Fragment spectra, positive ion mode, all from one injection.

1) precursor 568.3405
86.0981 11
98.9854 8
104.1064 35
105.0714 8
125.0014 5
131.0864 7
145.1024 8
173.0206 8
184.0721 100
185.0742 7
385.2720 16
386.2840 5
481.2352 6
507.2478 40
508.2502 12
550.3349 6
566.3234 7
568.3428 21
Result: Ion formula C30H51NO7P+; adduct and structure open. A better scan would help confirm this. It comes off at 6.3 min.

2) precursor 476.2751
120.9672 8
195.0017 17
313.2727 35 C19H37O3+ (loss of C2H7NNaO4P)
314.2744 13
353.2677 9 C19H38NaO4+ (loss of C2H6NO3P)
405.1638 9
415.2215 17 C19H37NaO6P+ (loss of C2H7NO)
433.2323 100 C19H39NaO7P+ (loss of C2H5N)
434.2343 43
476.2799 6 C21H44NNaO7P+ precursor
Result: A weak lead: LPE 16:0, C21H44NO7P, [M+Na]+. It comes off at 6.4 min.

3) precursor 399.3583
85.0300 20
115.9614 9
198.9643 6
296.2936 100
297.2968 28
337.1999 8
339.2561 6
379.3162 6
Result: Candidate ion formulas, none certain: C23H47N2O3+ (30% of fragment height). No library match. It comes off at 6.4 min.

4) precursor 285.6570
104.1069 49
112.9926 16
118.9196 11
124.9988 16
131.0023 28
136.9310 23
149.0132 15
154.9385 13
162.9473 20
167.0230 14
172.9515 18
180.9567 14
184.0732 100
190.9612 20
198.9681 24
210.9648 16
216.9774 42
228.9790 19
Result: Reads as inorganic or metal-containing ion. A better scan would help confirm this. It comes off at 6.4 min.

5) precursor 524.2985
83.0877 2
88.0402 7 C3H6NO2+
98.9846 8 H4O4P+
106.0494 4
124.9998 3
135.1178 3
155.0105 12 C3H8O5P+
173.0205 11 C3H10O6P+
184.0727 97
185.0757 4
247.2400 3
265.2521 7 C18H33O+
339.2890 100 C21H39O3+ (loss of C3H8NO6P)
340.2934 24
341.2960 3
352.2837 13 C21H38NO3+ (loss of C3H9O6P)
353.2887 3
419.2564 3
Result: A weak lead: LPS 18:1, C24H46NO9P, [M+H]+. It comes off at 6.5 min.

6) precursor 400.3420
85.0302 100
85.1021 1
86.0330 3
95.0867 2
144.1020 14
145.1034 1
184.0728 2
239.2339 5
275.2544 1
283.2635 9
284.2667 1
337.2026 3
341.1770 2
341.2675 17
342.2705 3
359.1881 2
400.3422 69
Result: Ion formula C23H46NO4+; adduct and structure open. A better scan would help confirm this. Much of the strong signal is not assigned to this ion. It comes off at 6.8 min.

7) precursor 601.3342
95.0860 2
97.1017 1
98.9843 4 H4O4P+
123.1159 1
155.0086 14
173.0200 3
184.0747 1
261.0349 4
267.2663 2
317.0642 1
335.0743 2
341.2357 2
341.3040 100 C21H41O3+
342.3077 22
343.3113 3
421.2710 1
461.3170 1
599.3885 2
Result: Likely the lipid LPI 18:0 (C27H53O12P, [M+H]+). It comes off at 6.9 min.

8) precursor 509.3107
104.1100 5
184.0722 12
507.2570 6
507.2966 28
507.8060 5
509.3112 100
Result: Candidate ion formulas, none certain: C28H45O8+ (56% of fragment height). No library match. It comes off at 6.9 min.

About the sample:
Organism or sample type: Mus musculus
Acquired on: impact
Study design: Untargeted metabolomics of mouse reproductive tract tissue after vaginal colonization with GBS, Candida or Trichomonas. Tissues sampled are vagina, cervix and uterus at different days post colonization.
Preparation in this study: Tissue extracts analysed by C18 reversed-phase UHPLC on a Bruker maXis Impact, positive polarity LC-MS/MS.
Sample: method: C18 RP-UHPLC positive maXis Impact; material: cervix; treatment: Candida colonization
Accession: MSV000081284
